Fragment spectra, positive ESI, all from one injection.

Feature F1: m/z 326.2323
76.0399 999 C2H6NO2+
79.0548 213 C6H7+
81.0704 437 C6H9+
83.0861 85 C6H11+
91.0547 135 C7H7+
93.0704 337 C7H9+
95.0860 407 C7H11+
99.0809 79 C6H11O+
105.0703 149 C8H9+
107.0859 257 C8H11+
109.1015 237 C8H13+
119.0857 191 C9H11+
121.1014 351 C9H13+
123.1170 183 C9H15+
125.0961 77 C8H13O+
131.0856 195 C10H11+
133.1012 234 C10H13+
135.1169 453 C10H15+
137.1327 71 C10H17+
139.1118 91 C9H15O+
145.1012 200 C11H13+
147.1168 398 C11H15+
149.0963 75 C10H13O+
149.1325 292 C11H17+
159.1168 214 C12H15+
161.1325 194 C12H17+
163.1117 108 C11H15O+
173.1326 204 C13H17+
179.1430 101 C12H19O+
205.1948 74 C15H25+
215.1793 705 C16H23+
233.1899 515 C16H25O+
251.2005 243 C16H27O2+
254.1750 193 C14H24NO3+
308.2218 184 C18H30NO3+
326.2359 101 precursor
Call: Tentatively the lipid FA 16:2;O amide of glycine (C18H31NO4, [M+H]+). Confidence 0.70. tR 9.4 min.

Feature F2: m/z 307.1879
81.0704 66 C6H9+
85.0653 36 C5H9O+
93.0703 56 C7H9+
95.0860 109 C7H11+
105.0339 314 C7H5O+
107.0859 66 C8H11+
109.0649 42 C7H9O+
109.1015 82 C8H13+
111.0809 41 C7H11O+
119.0857 47 C9H11+
121.1014 59 C9H13+
123.0806 71 C8H11O+
123.1171 34 C9H15+
133.1014 45 C10H13+
135.1167 43 C10H15+
137.0960 37 C9H13O+
145.1012 40 C11H13+
147.1166 36 C11H15+
159.1173 33 C12H15+
161.1326 34 C12H17+
163.1120 41 C11H15O+
169.1011 51 C13H13+
171.1169 58 C13H15+
173.1330 33 C13H17+
187.1113 44 C13H15O+
197.0963 39
215.1067 108
243.1013 283
243.1746 32
249.1835 34 C14H26NaO2+
257.0959 37
261.1848 39
275.1054 44
289.1801 53
289.2165 73
307.1884 999 precursor
Call: Best ion formula, uncertain: C16H28NaO4+. Another ion of the same compound would help confirm this. Confidence 0.83. tR 9.5 min.

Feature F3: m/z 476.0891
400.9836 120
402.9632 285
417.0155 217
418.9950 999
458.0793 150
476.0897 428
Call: Mass differences fit H2O to 458.0793, C3H9N to 417.0155. tR 9.5 min.

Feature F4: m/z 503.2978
81.0704 67 C6H9+
83.0858 48 C6H11+
86.0065 69
89.0602 948 C4H9O2+
95.0859 76 C7H11+
98.9846 103 H4O4P+
99.0444 41 C5H7O2+
107.0861 45 C8H11+
109.1017 57 C8H13+
113.0595 51 C6H9O2+
119.0856 62 C9H11+
121.1017 114 C9H13+
123.0808 64 C8H11O+
123.1176 48 C9H15+
124.9996 41 C2H6O4P+
131.1068 999 C7H15O2+
145.1020 66 C11H13+
145.1223 490 C8H17O2+
151.1478 65 C11H19+
155.0635 83
159.1173 61 C12H15+
177.0928 42
187.0366 149 C4H12O6P+
203.1459 41
217.0314 62
243.0991 820 C8H20O6P+
291.7401 42
373.1969 113
Call: Likely formula C22H47O10P ([M+H]+, ion C22H48O10P+). Confidence 0.87. tR 9.5 min.
Candidates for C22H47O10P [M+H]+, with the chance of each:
  CCCCOCCOCCOP(=O)(OCCOCCOCCC)OCCOCCOCCC (in silico) 0.22
  something else 0.78

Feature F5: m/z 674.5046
99.0808 61 C6H11O+
101.0965 48 C6H13O+
115.0756 165 C6H11O2+
117.0912 999 C6H13O2+
175.1329 401 C9H19O3+
233.1747 149 C12H25O4+
Call: [M+NH4]+ of C33H68O12, probably PPG (11), CC(O)COC(C)COC(C)COC(C)COC(C)COC(C)COC(C)COC(C)COC(C)COC(C)COC(C)CO. Class: Organooxygen compounds. Confidence 0.71. tR 9.6 min.
Candidates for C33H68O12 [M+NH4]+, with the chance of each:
  PPG (11), CC(O)COC(C)COC(C)COC(C)COC(C)COC(C)COC(C)COC(C)COC(C)COC(C)COC(C)CO 0.71
  something else 0.29

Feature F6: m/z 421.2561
81.0703 37 C6H9+
95.0497 16 C6H7O+
95.0860 21 C7H11+
97.0650 21 C6H9O+
107.0856 28 C8H11+
109.0648 23 C7H9O+
109.1012 39 C8H13+
111.0059 77 C3H4NaO3+
119.0856 27 C9H11+
121.1012 31 C9H13+
123.0804 42 C8H11O+
123.1170 22 C9H15+
125.0962 16 C8H13O+
133.1011 17 C10H13+
135.0802 21 C9H11O+
135.1165 16 C10H15+
137.0958 17 C9H13O+
145.1008 22 C11H13+
159.1164 23 C12H15+
173.1328 20 C13H17+
315.2293 105 C19H32NaO2+
333.2399 402 C19H34NaO3+
341.2454 46 C21H34NaO2+
357.2389 19
359.2555 79 C21H36NaO3+
375.2510 26 C21H36NaO4+
377.2664 18 C21H38NaO4+
385.2366 62
403.2442 104
421.2542 999 precursor
Call: Likely formula C22H38O6 ([M+Na]+, ion C22H38NaO6+). Confidence 0.86. tR 9.6 min.

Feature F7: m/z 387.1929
81.0706 203 C6H9+
83.0497 144 C5H7O+
83.0861 112 C6H11+
85.0653 111 C5H9O+
93.0704 188 C7H9+
95.0496 116 C6H7O+
95.0862 315 C7H11+
97.0653 212 C6H9O+
99.0444 119 C5H7O2+
105.0704 104 C8H9+
107.0859 276 C8H11+
109.0653 109 C7H9O+
109.1015 405 C8H13+
113.0600 164 C6H9O2+
119.0860 174 C9H11+
121.1013 244 C9H13+
123.0804 242 C8H11O+
123.1170 171 C9H15+
125.0965 106 C8H13O+
133.1013 103 C10H13+
135.1170 177 C10H15+
147.1168 115 C11H15+
149.0959 88 C10H13O+
149.1333 98 C11H17+
175.0153 665 C8H8KO2+
185.1328 87 C14H17+
187.1115 92 C13H15O+
275.0681 144 C13H16KO4+
288.2412 127
306.2505 228
331.1302 999 C17H24KO4+
334.2472 281
341.2101 104
352.2581 217
355.1888 152
369.2029 124
Call: Best ion formula, uncertain: C21H32KO4+. This scan alone may not settle the call. Confidence 0.85. tR 9.6 min.

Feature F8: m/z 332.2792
83.0860 140 C6H11+
93.0703 125 C7H9+
95.0859 377 C7H11+
97.0652 92 C6H9O+
107.0858 280 C8H11+
109.1014 266 C8H13+
119.0857 55 C9H11+
121.1013 244 C9H13+
125.0962 52 C8H13O+
135.1168 999 C10H15+
149.1324 120 C11H17+
153.1273 229 C10H17O+
191.1793 316
209.1898 71
Call: Likely formula C18H34O4 ([M+NH4]+, ion C18H38NO4+). Confidence 0.89. tR 9.6 min.
Candidates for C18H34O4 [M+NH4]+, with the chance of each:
  CC(C)CC(C)(C#CC(C)(CC(C)C)OCCO)OCCO 0.29
  something else 0.71

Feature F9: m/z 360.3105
81.0704 224 C6H9+
83.0860 207 C6H11+
93.0702 129 C7H9+
95.0860 416 C7H11+
97.0651 127 C6H9O+
97.1016 297 C7H13+
107.0857 234 C8H11+
109.0651 108 C7H9O+
109.1015 651 C8H13+
111.0446 228 C6H7O2+
111.1172 111 C8H15+
121.1012 312 C9H13+
123.0805 134 C8H11O+
123.1170 300 C9H15+
125.0963 267 C8H13O+
133.1016 111 C10H13+
135.1169 281 C10H15+
137.1325 141 C10H17+
139.1111 133 C9H15O+
143.1067 161 C8H15O2+
149.1325 191 C11H17+
151.1482 128 C11H19+
153.0907 157 C9H13O2+
163.1478 135 C12H19+
167.1068 126 C10H15O2+
171.1021 125 C9H15O3+
177.1275 153 C12H17O+
233.2262 157 C17H29+
243.2104 109 C18H27+
261.2210 254 C18H29O+
279.2316 999 C18H31O2+
289.2162 376
297.2416 146
307.2267 249
325.2373 734
343.2488 114
Call: Likely formula C20H38O4 ([M+NH4]+, ion C20H42NO4+). Confidence 0.85. tR 9.6 min.

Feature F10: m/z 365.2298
81.0704 37 C6H9+
93.0702 30 C7H9+
95.0861 54 C7H11+
97.0650 22 C6H9O+
105.0701 22 C8H9+
107.0857 48 C8H11+
109.0648 36 C7H9O+
109.1017 72 C8H13+
111.0054 28 C3H4NaO3+
111.0806 27 C7H11O+
113.0599 22 C6H9O2+
119.0858 34 C9H11+
121.1015 55 C9H13+
123.0807 57 C8H11O+
123.1168 22 C9H15+
125.0961 18 C8H13O+
133.1016 39 C10H13+
135.0808 17 C9H11O+
135.1169 32 C10H15+
137.0961 24 C9H13O+
139.0752 20 C8H11O2+
147.1172 22 C11H15+
149.0959 19 C10H13O+
149.1325 27 C11H17+
159.1170 22 C12H15+
161.0961 22 C11H13O+
173.1325 26 C13H17+
277.2138 216 C16H30NaO2+
303.2288 59
319.2245 24 C18H32NaO3+
329.2098 18
329.2478 18
333.2047 21 C18H30NaO4+
347.2196 301 C19H32NaO4+
347.2554 20
365.2290 999 precursor
Call: Best ion formula, uncertain: C19H34NaO5+. Confidence 0.54. tR 9.6 min.
Candidates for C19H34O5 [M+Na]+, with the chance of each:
  CCC1OC(=O)CC(O)C(C)C(O)C(C)CCC(=O)C(C)CC1C 0.18
  CC1CCCC(O)CCCOC(=O)CC(O)C(C)(C)C(=O)C(C)C1 0.08
  CC1CCCOC(=O)CC(O)C(C)C(=O)C(C)C(O)C(C)CCC1 0.03
  something else 0.71

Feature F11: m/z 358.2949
81.0706 542 C6H9+
83.0861 318 C6H11+
85.0652 261 C5H9O+
91.0578 235
93.0702 332 C7H9+
95.0860 999 C7H11+
97.0651 314 C6H9O+
99.0808 626 C6H11O+
105.0701 242 C8H9+
107.0859 571 C8H11+
109.0650 553 C7H9O+
109.1015 934 C8H13+
111.0807 209 C7H11O+
113.0600 334 C6H9O2+
119.0858 286 C9H11+
121.1012 601 C9H13+
123.0806 424 C8H11O+
123.1169 460 C9H15+
125.0964 241 C8H13O+
133.1013 225 C10H13+
135.1171 575 C10H15+
137.0963 270 C9H13O+
141.0911 209 C8H13O2+
147.1167 387 C11H15+
149.1322 367 C11H17+
161.1323 295 C12H17+
165.1273 295 C11H17O+
223.1692 258
277.2167 328 C18H29O2+
287.2006 325
295.2263 306 C18H31O3+
305.2109 759
305.2467 341
323.2202 377
323.2578 280 C20H35O3+
340.2994 515
Call: Best ion formula, uncertain: C20H40NO4+. Confidence 0.89. tR 9.6 min.

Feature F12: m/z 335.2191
81.0705 18 C6H9+
93.0704 15 C7H9+
95.0861 32 C7H11+
96.0894 11
107.0857 27 C8H11+
109.0651 12 C7H9O+
109.1015 34 C8H13+
111.0058 20 C3H4NaO3+
119.0857 18 C9H11+
121.1014 27 C9H13+
123.0806 21 C8H11O+
133.1013 15 C10H13+
135.1169 29 C10H15+
136.1201 23
137.0964 11 C9H13O+
145.1013 12 C11H13+
147.1168 19 C11H15+
161.1327 12 C12H17+
173.1327 12 C13H17+
233.1544 19 C15H21O2+
247.2031 278 C15H28NaO+
273.2187 69 C17H30NaO+
289.2145 41 C17H30NaO2+
299.2013 11
317.2092 266 C18H30NaO3+
335.2195 999 precursor
Call: Likely formula C18H32O4 ([M+Na]+, ion C18H32NaO4+). Confidence 0.79. tR 9.6 min.

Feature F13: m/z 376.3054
83.0859 136 C6H11+
89.0600 197
93.0701 139 C7H9+
95.0857 303 C7H11+
97.0650 72 C6H9O+
107.0856 303 C8H11+
109.1012 205 C8H13+
119.0854 67 C9H11+
121.1011 244 C9H13+
125.0959 51 C8H13O+
133.0857 99
135.1165 999 C10H15+
149.1321 108 C11H17+
151.0961 338 C6H15O4+
153.1269 137 C10H17O+
191.1789 203 C14H23+
209.1894 52
Call: Likely formula C20H38O5 ([M+NH4]+, ion C20H42NO5+). Confidence 0.89. tR 9.7 min.

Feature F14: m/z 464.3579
83.0861 132 C6H11+
89.0602 680
93.0703 151 C7H9+
95.0860 308 C7H11+
97.0652 76 C6H9O+
107.0858 301 C8H11+
109.1015 218 C8H13+
119.0858 65 C9H11+
121.1014 250 C9H13+
125.0962 61 C8H13O+
133.0860 541
135.1169 999 C10H15+
149.1326 108 C11H17+
151.0965 132 C6H15O4+
153.1274 134 C10H17O+
177.1122 80
191.1793 216 C14H23+
195.1227 549 C8H19O5+
209.1900 62 C14H25O+
239.1488 674 C10H23O6+
Call: Likely formula C24H46O7 ([M+NH4]+, ion C24H50NO7+). This scan alone may not settle the call. Confidence 0.80. tR 9.7 min.

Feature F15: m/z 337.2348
81.0705 62 C6H9+
83.0863 21 C6H11+
93.0704 31 C7H9+
95.0860 85 C7H11+
105.0700 26 C8H9+
107.0860 52 C8H11+
109.0650 29 C7H9O+
109.1014 79 C8H13+
111.0808 20 C7H11O+
119.0857 39 C9H11+
121.1015 72 C9H13+
123.0806 60 C8H11O+
123.1168 41 C9H15+
125.0964 19 C8H13O+
131.0856 22 C10H11+
133.1015 32 C10H13+
135.0806 19 C9H11O+
135.1168 42 C10H15+
137.0960 30 C9H13O+
145.1013 28 C11H13+
147.1167 34 C11H15+
149.1323 27 C11H17+
151.1114 29 C10H15O+
159.1168 31 C12H15+
161.1326 24 C12H17+
163.1122 20 C11H15O+
171.1171 20 C13H15+
173.1331 20 C13H17+
175.1121 19 C12H15O+
175.1486 22 C13H19+
185.1327 21 C14H17+
275.2345 124 C17H32NaO+
291.2319 19
301.2162 33
319.2305 66
337.2342 999 precursor
Call: Likely formula C18H34O4 ([M+Na]+, ion C18H34NaO4+). Another ion of the same compound would help confirm this. Confidence 0.83. tR 9.7 min.

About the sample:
Source given for the study: environmental samples
Mass spectrometer: Q Exactive
Sample: setting: nearshore; extract: solid phase extraction (PPL), methanol elution; depth (m): 10; material: seawater dissolved organic matter; method: C18 reverse phase, Q Exactive
Project: DOM samples from Aruba 2019
Tags: dissolved organic matter
Repository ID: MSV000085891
